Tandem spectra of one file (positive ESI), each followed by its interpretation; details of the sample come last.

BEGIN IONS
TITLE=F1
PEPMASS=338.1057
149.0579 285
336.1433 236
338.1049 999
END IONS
Tentatively Diethylene glycol dibenzoate, O=C(OCCOCCOC(=O)c1ccccc1)c1ccccc1 (C18H18O5, [M+Na]+). What was isolated is the M+1 isotope of that ion. Retention 195 s.

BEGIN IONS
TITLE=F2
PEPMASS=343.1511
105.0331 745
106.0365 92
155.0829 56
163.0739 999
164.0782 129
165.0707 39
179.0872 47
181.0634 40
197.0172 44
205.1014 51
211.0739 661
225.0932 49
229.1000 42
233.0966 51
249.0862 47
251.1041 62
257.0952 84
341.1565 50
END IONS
Assigned ions: 163.0739 C10H11O2+, 105.0331 C7H5O+. Tentatively Di(propylene glycol) dibenzoate, CC(COCC(C)OC(=O)c1ccccc1)OC(=O)c1ccccc1 (C20H22O5, [M+H]+). Retention 166 s.
Structure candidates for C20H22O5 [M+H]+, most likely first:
Di(propylene glycol) dibenzoate, CC(COCC(C)OC(=O)c1ccccc1)OC(=O)c1ccccc1: 0.57
2-(2-benzoyloxypropoxy)propyl benzoate, CC(COC(=O)c1ccccc1)OCC(C)OC(=O)c1ccccc1: 0.11
3-(3-benzoyloxypropoxy)propyl benzoate, O=C(OCCCOCCCOC(=O)c1ccccc1)c1ccccc1: 0.10
2-(1-benzoyloxypropan-2-yloxy)propyl benzoate, CC(COC(=O)c1ccccc1)OC(C)COC(=O)c1ccccc1: 0.09
something else: 0.13

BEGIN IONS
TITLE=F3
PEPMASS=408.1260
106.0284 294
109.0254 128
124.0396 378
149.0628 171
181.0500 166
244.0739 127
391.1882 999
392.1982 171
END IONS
Fragments: 181.0500 C9H9O4+, 124.0396 C6H6NO2+, 106.0284 C6H4NO+. C19H22NO9+; most likely C19H21NO9 as [M+H]+. No structure assigned. Retention 169 s.

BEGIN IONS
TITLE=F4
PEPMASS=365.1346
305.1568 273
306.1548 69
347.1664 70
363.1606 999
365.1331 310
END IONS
Best ion formula, uncertain: C20H22NaO5+. This ion alone may not settle the call. Some main peaks are unassigned, so the spectrum may be mixed. Retention 159 s.

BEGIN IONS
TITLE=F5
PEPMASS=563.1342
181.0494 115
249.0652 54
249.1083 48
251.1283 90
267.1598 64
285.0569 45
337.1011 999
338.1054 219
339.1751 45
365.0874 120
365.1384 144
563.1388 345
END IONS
Tentatively COc1cc(C(=O)OCC2OC(Oc3c(OC)cc(C(=O)O)cc3OC)C(O)C(O)C2O)cc(OC)c1O or a related isomer (C24H28O14, [M+Na]+). Class: Tannins. Retention 190 s.
Structure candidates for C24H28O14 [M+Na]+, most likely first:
COc1cc(C(=O)OCC2OC(Oc3c(OC)cc(C(=O)O)cc3OC)C(O)C(O)C2O)cc(OC)c1O: 0.24
COc1cc(C(=O)OCC2OC(OC(=O)c3cc(OC)c(O)c(OC)c3)C(O)C(O)C2O)cc(OC)c1O: 0.22
something else: 0.54

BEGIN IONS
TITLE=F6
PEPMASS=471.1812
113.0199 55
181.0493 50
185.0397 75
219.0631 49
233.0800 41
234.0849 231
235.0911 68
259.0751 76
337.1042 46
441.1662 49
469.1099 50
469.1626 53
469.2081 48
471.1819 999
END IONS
C20H32NaO11+; most likely C20H32O11 as [M+Na]+. No structure assigned. This scan alone may not settle the call. Retention 170 s.
Structure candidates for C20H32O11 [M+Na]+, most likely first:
COc1cc(OC(CO)COC2OC(CO)C(O)C(O)C2O)c(OC)cc1CCCO: 0.25
COc1cc(CCCO)cc(OC)c1OC(CO)COC1OC(CO)C(O)C(O)C1O (in silico): 0.11
something else: 0.64

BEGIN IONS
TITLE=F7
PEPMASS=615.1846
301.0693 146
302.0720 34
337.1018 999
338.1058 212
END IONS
Tentative formulas, best first: C34H31O11+ (score 0.14, explains 100%). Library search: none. Retention 165 s.

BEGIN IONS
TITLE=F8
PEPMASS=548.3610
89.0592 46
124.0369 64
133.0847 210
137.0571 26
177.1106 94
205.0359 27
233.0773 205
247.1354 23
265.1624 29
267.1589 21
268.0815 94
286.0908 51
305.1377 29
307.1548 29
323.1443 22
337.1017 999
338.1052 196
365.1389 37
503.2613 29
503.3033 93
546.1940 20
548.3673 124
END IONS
Best ion formula, uncertain: C24H54NO12+. This scan alone may not settle the call. Some main peaks are unassigned, so the spectrum may be mixed. Retention 193 s.

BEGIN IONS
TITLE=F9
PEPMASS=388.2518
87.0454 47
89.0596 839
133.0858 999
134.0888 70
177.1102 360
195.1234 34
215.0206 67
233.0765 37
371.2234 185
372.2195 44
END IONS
Neutral losses: NH3 to 371.2234. Peaks explained: 372.2195 C15H34NO9+, 133.0858 C6H13O3+, 89.0596 C4H9O2+, 87.0454 C4H7O2+. Likely Octaethylene glycol, OCCOCCOCCOCCOCCOCCOCCOCCO (C16H34O9, [M+NH4]+). Retention 169 s.
Structure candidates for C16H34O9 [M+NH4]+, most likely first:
Octaethylene glycol, OCCOCCOCCOCCOCCOCCOCCOCCO: 0.89
something else: 0.11

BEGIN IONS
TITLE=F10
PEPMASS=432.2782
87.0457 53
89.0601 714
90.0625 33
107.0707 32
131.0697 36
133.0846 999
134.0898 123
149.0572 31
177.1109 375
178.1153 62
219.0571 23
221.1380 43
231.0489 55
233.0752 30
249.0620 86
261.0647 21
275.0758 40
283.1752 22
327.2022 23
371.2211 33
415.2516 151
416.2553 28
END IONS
Neutral losses: NH3 to 415.2516. Assigned ions: 177.1109 C8H17O4+, 133.0846 C6H13O3+, 89.0601 C4H9O2+. Likely Nonaethylene glycol, OCCOCCOCCOCCOCCOCCOCCOCCOCCO (C18H38O10, [M+NH4]+). Retention 179 s.
Structure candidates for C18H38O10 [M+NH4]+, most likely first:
Nonaethylene glycol, OCCOCCOCCOCCOCCOCCOCCOCCOCCO: 0.86
something else: 0.14

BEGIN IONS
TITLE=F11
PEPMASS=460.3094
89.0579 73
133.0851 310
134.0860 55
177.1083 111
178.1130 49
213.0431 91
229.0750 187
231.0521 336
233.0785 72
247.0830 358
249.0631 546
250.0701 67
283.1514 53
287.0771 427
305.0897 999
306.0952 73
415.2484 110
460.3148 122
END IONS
Neutral losses: C2H7N to 415.2484. Best ion formula, uncertain: C20H46NO10+. This scan alone may not settle the call. Retention 180 s.

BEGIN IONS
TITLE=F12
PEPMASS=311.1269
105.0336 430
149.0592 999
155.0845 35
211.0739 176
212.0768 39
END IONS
Fragment formulas: 149.0592 C9H9O2+, 105.0336 C7H5O+. Best ion formula, uncertain: C19H19O4+. Retention 167 s.

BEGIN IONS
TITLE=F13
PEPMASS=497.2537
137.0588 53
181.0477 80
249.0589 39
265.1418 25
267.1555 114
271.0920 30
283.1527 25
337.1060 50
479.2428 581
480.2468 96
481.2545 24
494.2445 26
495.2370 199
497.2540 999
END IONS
Neutral losses: H2O to 479.2428. Tentative formulas, best first: C24H37N2O9+ (score 0.09, explains 96%). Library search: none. Retention 183 s.

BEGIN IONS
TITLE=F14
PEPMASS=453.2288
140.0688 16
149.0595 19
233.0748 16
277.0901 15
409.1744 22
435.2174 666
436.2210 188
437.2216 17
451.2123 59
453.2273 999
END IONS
Neutral losses: H2O to 435.2174. C19H34N4NaO7+; most likely C19H34N4O7 as [M+Na]+. No structure assigned. This ion alone may not settle the call. Retention 173 s.

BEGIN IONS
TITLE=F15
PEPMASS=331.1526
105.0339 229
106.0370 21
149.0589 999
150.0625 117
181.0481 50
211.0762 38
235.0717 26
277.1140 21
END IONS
C19H23O5+; most likely C19H22O5 as [M+H]+. No structure assigned. This scan alone may not settle the call. Retention 190 s.

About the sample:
Source: Homo sapiens
Instrument: maXis
Preparation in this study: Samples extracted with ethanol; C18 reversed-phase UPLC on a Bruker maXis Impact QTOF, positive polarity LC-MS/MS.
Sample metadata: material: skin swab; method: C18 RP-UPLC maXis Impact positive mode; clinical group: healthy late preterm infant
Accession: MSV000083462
